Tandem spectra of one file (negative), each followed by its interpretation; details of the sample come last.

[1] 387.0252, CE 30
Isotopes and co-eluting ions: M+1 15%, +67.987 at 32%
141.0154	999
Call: Likely salt cluster ion: C10H15O10Na4-. RT = 12.7 min

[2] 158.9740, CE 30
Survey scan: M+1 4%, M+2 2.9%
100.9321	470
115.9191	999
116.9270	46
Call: Reads as inorganic or metal-containing ion. RT = 12.7 min

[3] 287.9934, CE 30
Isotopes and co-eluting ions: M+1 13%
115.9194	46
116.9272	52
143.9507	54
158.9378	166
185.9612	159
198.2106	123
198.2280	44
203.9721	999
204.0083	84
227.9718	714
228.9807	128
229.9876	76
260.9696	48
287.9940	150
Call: Reads as inorganic or metal-containing ion. RT = 12.7 min

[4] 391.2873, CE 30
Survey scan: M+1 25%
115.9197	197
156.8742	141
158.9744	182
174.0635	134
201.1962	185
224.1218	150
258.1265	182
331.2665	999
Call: Tentative composition C21H43O4S-. A better scan would help confirm this. RT = 12.7 min

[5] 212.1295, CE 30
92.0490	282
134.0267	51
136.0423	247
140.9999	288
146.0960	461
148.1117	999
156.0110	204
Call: Mass differences fit CH2O2 + H2O to 148.1117. Formula candidates: C11H18NO3- 0.78. The first would be C11H19NO3 as [M-H]-. Assuming C11H18NO3-: assigned ions: 148.1117 C10H14N-, 146.0960 C10H12N-, 92.0490 C6H6N-. The spectrum may be mixed. RT = 12.7 min

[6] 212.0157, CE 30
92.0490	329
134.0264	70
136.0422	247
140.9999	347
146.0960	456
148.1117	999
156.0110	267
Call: No annotation. The spectrum may be mixed. RT = 12.7 min

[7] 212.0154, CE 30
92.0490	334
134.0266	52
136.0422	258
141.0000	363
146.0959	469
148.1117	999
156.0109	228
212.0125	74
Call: Not annotated. The spectrum may be mixed. RT = 12.7 min

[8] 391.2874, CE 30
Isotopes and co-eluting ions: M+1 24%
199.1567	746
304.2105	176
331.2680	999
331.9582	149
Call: Tentative composition C21H43O4S-. A better scan would help confirm this. RT = 12.8 min

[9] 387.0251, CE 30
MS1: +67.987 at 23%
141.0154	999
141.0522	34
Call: Likely salt cluster ion: C10H15O10Na4-. A better scan would help confirm this. RT = 12.8 min

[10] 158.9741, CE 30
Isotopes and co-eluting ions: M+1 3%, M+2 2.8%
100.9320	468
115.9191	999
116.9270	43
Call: Reads as inorganic or metal-containing ion. RT = 12.8 min

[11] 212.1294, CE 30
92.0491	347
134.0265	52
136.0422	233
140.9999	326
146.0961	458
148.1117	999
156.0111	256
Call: Mass differences fit CH2O2 + H2O to 148.1117. Formula candidates: C11H18NO3- 0.63. The first would be C11H19NO3 as [M-H]-. Assuming C11H18NO3-: fragment formulas: 148.1117 C10H14N-, 146.0961 C10H12N-, 92.0491 C6H6N-. The spectrum may be mixed. RT = 12.8 min

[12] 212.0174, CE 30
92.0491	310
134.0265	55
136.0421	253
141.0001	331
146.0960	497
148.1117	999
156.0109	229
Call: No confident match or formula. The spectrum may be mixed. RT = 12.8 min

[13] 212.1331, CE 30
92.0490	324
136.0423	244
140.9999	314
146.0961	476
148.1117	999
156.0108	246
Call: Not annotated. The spectrum may be mixed. RT = 12.8 min

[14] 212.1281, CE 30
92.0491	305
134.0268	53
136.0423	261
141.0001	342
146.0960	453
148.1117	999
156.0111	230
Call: Unassigned. The spectrum may be mixed. RT = 12.8 min

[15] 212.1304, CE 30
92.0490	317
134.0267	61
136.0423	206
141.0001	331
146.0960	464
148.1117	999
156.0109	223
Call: Mass differences fit CH2O2 + H2O to 148.1117. The spectrum may be mixed. RT = 12.8 min

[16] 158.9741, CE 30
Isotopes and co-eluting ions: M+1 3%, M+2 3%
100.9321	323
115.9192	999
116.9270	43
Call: Reads as inorganic or metal-containing ion. RT = 12.8 min

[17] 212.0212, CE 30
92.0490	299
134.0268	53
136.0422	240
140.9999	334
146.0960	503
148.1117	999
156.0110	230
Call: Not annotated. The spectrum may be mixed. RT = 12.8 min

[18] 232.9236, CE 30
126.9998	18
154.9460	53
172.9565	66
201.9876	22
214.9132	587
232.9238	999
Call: Reads as inorganic or metal-containing ion. RT = 12.8 min

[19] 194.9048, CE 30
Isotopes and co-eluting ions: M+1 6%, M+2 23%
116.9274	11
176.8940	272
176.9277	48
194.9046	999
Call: Reads as inorganic or metal-containing ion. RT = 12.8 min

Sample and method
Organism or sample type: Homo sapiens
Mass spectrometer: Thermo Q Exactive Plus Orbitrap
Method: CSH, negative mode
Time: time point 2
Material: jejunum lumen supernatant
Run details: factor: Time point 2
Dataset: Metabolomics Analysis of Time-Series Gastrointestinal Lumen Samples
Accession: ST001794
